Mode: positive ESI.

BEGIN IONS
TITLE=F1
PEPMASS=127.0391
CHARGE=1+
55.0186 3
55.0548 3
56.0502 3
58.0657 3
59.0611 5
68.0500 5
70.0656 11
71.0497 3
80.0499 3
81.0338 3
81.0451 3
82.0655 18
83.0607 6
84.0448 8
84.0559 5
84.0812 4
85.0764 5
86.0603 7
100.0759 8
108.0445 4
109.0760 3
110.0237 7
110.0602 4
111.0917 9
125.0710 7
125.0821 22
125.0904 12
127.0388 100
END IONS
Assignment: Neutral losses: CH2O2 to 81.0338. Low-mass fragments fit 81.0451 C4H5N2+, 81.0338 C5H5O+, 71.0497 C4H7O+. No confident formula. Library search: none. Eluted at 4.6 min.

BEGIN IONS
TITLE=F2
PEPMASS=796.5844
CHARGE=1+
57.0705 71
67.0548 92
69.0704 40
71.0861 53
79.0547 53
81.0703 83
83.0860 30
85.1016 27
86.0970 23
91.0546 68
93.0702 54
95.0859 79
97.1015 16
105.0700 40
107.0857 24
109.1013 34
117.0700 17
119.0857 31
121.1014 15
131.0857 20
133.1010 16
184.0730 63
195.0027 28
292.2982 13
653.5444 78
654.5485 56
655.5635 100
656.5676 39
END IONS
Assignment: Tentative composition C45H83NO8P+. Likely class: Glycerophospholipids. Eluted at 4.6 min.

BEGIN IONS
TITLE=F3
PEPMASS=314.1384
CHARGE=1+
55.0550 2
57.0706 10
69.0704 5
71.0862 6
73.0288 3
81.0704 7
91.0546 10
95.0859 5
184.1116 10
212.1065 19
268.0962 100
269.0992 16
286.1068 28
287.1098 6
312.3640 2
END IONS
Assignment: Neutral losses: C2H4 to 286.1068, C2H6O to 268.0962. Likely Coumarin 314, CCOC(=O)c1cc2cc3c4c(c2oc1=O)CCCN4CCC3 (C18H19NO4, [M+H]+). Eluted at 4.6 min.

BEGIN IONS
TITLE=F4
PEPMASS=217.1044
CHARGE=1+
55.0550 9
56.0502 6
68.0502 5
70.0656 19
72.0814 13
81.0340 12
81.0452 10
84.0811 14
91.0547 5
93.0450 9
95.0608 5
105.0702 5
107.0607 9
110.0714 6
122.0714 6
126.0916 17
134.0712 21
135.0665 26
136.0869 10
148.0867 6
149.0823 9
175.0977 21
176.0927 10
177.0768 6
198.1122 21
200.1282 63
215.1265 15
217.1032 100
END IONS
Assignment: Low-mass fragments fit 135.0665 C6H7N4+, 134.0712 C7H8N3+, 126.0916 C7H12NO+. No confident formula. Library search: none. Eluted at 4.6 min.

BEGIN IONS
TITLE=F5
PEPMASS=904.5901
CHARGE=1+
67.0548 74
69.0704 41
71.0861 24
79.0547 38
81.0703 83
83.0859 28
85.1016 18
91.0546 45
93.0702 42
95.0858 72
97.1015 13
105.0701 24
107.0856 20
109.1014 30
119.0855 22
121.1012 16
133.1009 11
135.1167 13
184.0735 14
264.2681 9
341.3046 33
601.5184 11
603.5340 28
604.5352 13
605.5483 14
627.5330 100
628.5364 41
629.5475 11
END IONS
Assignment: Tentative composition C47H87NO13P+. Eluted at 4.6 min.

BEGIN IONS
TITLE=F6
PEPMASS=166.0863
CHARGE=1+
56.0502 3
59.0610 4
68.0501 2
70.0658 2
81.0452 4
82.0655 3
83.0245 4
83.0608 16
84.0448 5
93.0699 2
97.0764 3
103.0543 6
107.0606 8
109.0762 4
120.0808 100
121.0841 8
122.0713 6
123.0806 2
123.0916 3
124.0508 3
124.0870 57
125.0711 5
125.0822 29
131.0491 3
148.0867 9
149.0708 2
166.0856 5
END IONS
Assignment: Neutral losses: CH2O2 to 120.0808. Likely Phenylalanine, NC(Cc1ccccc1)C(=O)O (C9H11NO2, [M+H]+). Eluted at 4.6 min.

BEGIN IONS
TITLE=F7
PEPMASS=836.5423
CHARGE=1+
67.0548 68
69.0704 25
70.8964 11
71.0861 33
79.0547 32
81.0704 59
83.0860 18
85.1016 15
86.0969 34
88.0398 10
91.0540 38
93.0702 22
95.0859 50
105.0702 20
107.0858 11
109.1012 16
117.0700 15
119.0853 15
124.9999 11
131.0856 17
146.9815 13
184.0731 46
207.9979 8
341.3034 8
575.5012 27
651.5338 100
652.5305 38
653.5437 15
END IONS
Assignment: The ion is C46H79NO10P+. Likely class: Glycerophospholipids. This scan alone may not settle the call. Eluted at 4.6 min.

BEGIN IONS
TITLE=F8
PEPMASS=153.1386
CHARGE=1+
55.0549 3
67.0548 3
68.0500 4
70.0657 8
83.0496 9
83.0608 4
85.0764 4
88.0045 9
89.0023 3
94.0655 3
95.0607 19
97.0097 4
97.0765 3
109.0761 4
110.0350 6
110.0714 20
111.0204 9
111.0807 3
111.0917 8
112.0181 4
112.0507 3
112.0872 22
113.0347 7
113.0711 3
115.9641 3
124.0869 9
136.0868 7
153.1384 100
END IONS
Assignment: Neutral losses: C3H6 to 111.0917, C4H8 to 97.0765, C3H9N to 94.0655, C5H8 to 85.0764. The ion is C9H17N2+. This scan alone may not settle the call. Eluted at 4.6 min.

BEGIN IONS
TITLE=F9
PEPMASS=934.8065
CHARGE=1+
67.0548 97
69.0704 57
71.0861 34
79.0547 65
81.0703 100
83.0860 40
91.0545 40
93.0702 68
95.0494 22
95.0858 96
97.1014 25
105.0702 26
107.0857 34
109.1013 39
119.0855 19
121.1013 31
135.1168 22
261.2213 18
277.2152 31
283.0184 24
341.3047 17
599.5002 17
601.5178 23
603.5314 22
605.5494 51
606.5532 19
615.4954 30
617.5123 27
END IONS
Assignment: Low-mass fragments fit 95.0858 C7H11+, 81.0703 C6H9+, 67.0548 C5H7+. No confident formula. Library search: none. Eluted at 4.6 min.

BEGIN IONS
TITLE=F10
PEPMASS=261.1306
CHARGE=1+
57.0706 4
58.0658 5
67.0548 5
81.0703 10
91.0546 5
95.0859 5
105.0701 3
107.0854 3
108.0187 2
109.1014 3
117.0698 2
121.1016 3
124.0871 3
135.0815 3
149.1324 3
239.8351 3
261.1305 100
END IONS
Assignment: Low-mass fragments fit 95.0859 C7H11+, 91.0546 C7H7+, 81.0703 C6H9+. Often a marker: 91.0546 (benzyl or tropylium); isomers are possible. No confident formula. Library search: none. Eluted at 4.6 min.

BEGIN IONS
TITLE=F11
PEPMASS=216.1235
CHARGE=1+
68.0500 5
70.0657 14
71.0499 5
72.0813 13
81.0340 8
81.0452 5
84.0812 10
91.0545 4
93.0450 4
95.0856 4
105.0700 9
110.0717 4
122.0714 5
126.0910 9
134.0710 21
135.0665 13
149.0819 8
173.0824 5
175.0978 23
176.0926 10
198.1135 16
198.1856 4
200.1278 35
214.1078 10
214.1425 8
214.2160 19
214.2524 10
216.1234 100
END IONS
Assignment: Neutral losses: H2O to 198.1135, C5H8O4 to 84.0812, C6H10O4 to 70.0657. The ion is C10H18NO4+. Eluted at 4.7 min.

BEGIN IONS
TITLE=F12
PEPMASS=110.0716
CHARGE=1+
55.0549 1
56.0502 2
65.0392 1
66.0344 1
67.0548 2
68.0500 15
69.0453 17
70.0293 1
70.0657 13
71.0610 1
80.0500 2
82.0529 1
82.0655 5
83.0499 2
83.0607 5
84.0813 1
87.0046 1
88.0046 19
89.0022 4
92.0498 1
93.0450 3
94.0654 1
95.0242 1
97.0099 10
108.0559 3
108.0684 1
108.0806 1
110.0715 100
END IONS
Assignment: Neutral losses: NH3 to 93.0450, HCN to 83.0607. The ion is C5H8N3+. Eluted at 4.6 min.

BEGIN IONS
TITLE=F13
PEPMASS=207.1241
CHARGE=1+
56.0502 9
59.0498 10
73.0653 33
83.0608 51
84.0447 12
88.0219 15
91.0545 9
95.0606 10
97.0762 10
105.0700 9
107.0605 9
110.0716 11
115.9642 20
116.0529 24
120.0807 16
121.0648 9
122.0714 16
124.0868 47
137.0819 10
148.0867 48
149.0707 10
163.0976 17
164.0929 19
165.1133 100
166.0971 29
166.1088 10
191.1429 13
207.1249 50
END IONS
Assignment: Neutral losses: C2H2O to 165.1133. Tentative composition C10H15N4O+. Eluted at 4.6 min.

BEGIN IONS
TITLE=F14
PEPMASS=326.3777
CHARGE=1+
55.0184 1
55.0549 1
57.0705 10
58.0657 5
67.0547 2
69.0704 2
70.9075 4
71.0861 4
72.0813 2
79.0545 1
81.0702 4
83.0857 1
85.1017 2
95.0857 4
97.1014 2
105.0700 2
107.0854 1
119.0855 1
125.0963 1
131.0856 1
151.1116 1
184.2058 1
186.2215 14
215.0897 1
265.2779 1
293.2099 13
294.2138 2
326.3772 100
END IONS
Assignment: Likely Didecyl-dimethylammonium, CCCCCCCCCC[N+](C)(C)CCCCCCCCCC or a close isomer (C22H48N, [M]+). Likely class: Organonitrogen compounds. Eluted at 4.7 min.
Ranked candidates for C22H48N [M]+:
  Didecyl-dimethylammonium, CCCCCCCCCC[N+](C)(C)CCCCCCCCCC 0.88
  none of these 0.12

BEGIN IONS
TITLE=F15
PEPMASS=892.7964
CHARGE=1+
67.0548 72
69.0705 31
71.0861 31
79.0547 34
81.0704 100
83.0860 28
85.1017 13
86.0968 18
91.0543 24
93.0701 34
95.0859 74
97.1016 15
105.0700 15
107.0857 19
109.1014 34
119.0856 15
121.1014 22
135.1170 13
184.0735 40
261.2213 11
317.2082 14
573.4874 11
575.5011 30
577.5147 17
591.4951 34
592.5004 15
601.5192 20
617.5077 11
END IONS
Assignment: Low-mass fragments fit 95.0859 C7H11+, 81.0704 C6H9+, 67.0548 C5H7+. No confident formula. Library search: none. Eluted at 4.6 min.

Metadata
Instrument: Q Exactive Plus
Run type: pooled QC
Method: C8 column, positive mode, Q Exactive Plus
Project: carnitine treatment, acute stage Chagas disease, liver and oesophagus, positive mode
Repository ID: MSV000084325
